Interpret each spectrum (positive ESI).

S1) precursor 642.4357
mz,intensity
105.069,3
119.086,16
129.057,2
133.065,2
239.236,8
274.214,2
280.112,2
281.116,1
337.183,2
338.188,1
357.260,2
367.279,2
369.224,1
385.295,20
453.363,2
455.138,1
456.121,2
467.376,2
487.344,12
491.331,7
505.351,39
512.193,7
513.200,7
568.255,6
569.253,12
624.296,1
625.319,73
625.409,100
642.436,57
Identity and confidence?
Mass differences fit NH3 to 625.409. Fragments with one fitting formula: 119.086 C9H11+. Retention time: 276 s.

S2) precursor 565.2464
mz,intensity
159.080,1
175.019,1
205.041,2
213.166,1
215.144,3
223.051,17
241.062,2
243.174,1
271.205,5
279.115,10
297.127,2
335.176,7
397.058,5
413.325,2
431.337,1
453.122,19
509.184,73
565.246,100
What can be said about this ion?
Ion formula probably C29H43O7P2+. (p = 0.58). Retention time: 282 s.
Peak assignments: 565.246 = C29H43O7P2+ (precursor); 509.184 = C25H35O7P2+ (C4H8 lost); 453.122 = C21H27O7P2+; 397.058 = C17H19O7P2+; 279.115 = C15H20O3P+; 271.205 = C19H27O+; 223.051 = C11H12O3P+; 215.144 = C15H19O+

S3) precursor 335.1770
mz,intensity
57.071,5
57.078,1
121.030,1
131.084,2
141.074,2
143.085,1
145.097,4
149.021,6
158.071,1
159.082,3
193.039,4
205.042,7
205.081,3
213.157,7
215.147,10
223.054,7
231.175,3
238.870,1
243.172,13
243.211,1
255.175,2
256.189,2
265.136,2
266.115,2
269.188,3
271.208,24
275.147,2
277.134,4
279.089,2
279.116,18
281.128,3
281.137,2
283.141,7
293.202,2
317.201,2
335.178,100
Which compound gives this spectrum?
Ion formula probably C19H28O3P+. Possibly formed in the source. Retention time: 274 s.

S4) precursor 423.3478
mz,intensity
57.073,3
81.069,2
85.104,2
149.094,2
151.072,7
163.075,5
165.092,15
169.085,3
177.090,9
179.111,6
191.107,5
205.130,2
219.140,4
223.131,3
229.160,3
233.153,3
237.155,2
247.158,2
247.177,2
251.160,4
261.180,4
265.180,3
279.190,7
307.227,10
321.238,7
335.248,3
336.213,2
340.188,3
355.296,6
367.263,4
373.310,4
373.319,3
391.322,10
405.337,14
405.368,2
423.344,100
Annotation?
Mass differences fit H2O to 405.337, CH4O to 391.322. Retention time: 295 s.

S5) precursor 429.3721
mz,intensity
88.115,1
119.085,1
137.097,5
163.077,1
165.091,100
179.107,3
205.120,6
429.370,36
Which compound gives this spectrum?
C29H49O2+; most likely C29H48O2 as [M+H]+. No structure assigned. (p = 0.84). Retention time: 292 s.
Peak assignments: 429.370 = C29H49O2+ (precursor); 165.091 = C10H13O2+
Chance of each structure for C29H48O2 [M+H]+: Cc1c(C)c2c(c(C)c1O)CCC(C)(C=CCC(C)CCCC(C)CCCC(C)C)O2, p=0.19; Cc1c(C)c2c(c(C)c1O)CCC(C)(CCCC(C)CCCC(C)CCC1CC1C)O2, p=0.05; C=C(C)C(CCC(C)CCCC(C)C)CCC1(C)CCc2c(C)c(O)c(C)c(C)c2O1, p=0.04; CCCCCCCCCCCCCC=CCC1(C)CCc2c(C)c(O)c(C)c(C)c2O1, p=0.03; none of these, p=0.69

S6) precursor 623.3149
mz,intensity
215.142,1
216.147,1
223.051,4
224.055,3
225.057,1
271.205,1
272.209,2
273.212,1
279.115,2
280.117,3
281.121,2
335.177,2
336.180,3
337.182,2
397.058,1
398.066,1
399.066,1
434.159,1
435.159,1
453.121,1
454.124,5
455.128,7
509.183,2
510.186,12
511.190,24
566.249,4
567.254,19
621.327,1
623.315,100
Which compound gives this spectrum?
Ion formula probably C33H51O7P2+. What was isolated is the M+2 isotope of that ion. Retention time: 282 s.

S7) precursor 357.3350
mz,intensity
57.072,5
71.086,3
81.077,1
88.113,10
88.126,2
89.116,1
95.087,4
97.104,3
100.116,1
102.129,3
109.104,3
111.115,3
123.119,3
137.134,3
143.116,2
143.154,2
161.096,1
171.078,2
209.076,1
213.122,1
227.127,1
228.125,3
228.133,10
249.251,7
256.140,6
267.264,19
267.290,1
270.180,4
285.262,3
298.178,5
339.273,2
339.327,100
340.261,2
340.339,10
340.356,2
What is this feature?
C22H45O3+; most likely C22H44O3 as [M+H]+. No structure assigned. Class: Fatty Acyls. A better scan would help confirm this. (p = 0.89). Retention time: 290 s.
Peak assignments: 339.327 = C22H43O2+ (H2O lost)

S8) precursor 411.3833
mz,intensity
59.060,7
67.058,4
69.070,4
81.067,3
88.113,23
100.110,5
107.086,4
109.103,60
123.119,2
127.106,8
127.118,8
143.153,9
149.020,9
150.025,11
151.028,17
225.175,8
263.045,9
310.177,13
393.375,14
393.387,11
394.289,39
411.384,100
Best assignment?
Ion formula probably C26H51O3+. A better scan would help confirm this. Retention time: 275 s.

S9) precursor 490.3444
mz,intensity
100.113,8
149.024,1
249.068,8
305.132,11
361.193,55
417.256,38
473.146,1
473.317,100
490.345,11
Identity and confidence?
Ion formula probably C29H49NO3P+. (p = 0.64). Retention time: 275 s.
Peak assignments: 490.345 = C29H49NO3P+ (precursor); 473.317 = C29H46O3P+ (NH3 lost); 417.256 = C25H38O3P+ (C4H11N lost); 361.193 = C21H30O3P+; 249.068 = C13H14O3P+
Chance of each structure for C29H45O3P [M+NH4]+: bis(2,4-ditert-butylphenyl) methyl phosphite, COP(Oc1ccc(C(C)(C)C)cc1C(C)(C)C)Oc1ccc(C(C)(C)C)cc1C(C)(C)C, p=0.30; CC(C)(C)c1ccc(OP(C)(=O)Oc2ccc(C(C)(C)C)cc2C(C)(C)C)c(C(C)(C)C)c1, p=0.11; none of these, p=0.59

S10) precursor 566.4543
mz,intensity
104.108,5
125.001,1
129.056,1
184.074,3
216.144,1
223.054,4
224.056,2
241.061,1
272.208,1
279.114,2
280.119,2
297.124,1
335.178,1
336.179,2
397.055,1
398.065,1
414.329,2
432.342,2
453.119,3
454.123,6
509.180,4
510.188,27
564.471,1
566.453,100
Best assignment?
Ion formula probably C30H65NO6P+. Retention time: 277 s.

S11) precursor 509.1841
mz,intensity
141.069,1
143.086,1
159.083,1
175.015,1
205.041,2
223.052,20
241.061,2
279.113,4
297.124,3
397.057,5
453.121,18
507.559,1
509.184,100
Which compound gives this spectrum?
Likely metal adduct ion. (p = 0.66). Retention time: 282 s.

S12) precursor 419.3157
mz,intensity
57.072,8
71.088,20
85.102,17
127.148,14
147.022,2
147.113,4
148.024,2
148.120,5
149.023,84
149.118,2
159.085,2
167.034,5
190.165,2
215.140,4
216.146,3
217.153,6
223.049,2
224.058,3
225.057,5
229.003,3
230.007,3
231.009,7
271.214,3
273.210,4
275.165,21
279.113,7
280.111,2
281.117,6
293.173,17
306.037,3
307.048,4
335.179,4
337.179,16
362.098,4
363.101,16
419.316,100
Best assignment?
C26H43O4+; most likely C26H42O4 as [M+H]+. No structure assigned. A better scan would help confirm this. (p = 0.85). Retention time: 275 s.
Peak assignments: 419.316 = C26H43O4+ (precursor); 293.173 = C17H25O4+; 275.165 = C17H23O3+; 167.034 = C8H7O4+; 149.023 = C8H5O3+; 127.148 = C9H19+
Chance of each structure for C26H42O4 [M+H]+: Bis(3,5,5-trimethylhexyl) phthalate, CC(CCOC(=O)c1ccccc1C(=O)OCCC(C)CC(C)(C)C)CC(C)(C)C, p=0.09; bis(4,5-dimethylheptyl) benzene-1,2-dicarboxylate, CCC(C)C(C)CCCOC(=O)c1ccccc1C(=O)OCCCC(C)C(C)CC, p=0.04; bis(4,6-dimethylheptyl) benzene-1,2-dicarboxylate, CC(C)CC(C)CCCOC(=O)c1ccccc1C(=O)OCCCC(C)CC(C)C, p=0.03; bis(4,5,5-trimethylhexyl) benzene-1,2-dicarboxylate, CC(CCCOC(=O)c1ccccc1C(=O)OCCCC(C)C(C)(C)C)C(C)(C)C, p=0.03; none of these, p=0.81

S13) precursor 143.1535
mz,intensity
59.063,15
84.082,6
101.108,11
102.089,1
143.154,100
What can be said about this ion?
C8H19N2+; most likely C8H18N2 as [M+H]+. No structure assigned. Retention time: 295 s.

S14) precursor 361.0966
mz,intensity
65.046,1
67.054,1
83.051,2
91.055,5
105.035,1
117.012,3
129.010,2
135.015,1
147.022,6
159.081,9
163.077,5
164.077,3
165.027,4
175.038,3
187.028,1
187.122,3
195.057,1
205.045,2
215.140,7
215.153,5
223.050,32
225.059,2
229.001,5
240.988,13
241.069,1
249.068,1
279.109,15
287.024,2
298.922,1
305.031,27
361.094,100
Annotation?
Ion formula probably C15H23O6P2+. Possibly formed in the source. Retention time: 274 s.

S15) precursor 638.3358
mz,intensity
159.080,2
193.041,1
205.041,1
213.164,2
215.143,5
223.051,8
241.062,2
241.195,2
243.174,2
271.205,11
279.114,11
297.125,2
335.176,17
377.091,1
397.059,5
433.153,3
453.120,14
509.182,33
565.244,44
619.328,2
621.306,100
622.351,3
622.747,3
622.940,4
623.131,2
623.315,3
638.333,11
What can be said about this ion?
Ion formula probably C33H54NO7P2+. Retention time: 283 s.

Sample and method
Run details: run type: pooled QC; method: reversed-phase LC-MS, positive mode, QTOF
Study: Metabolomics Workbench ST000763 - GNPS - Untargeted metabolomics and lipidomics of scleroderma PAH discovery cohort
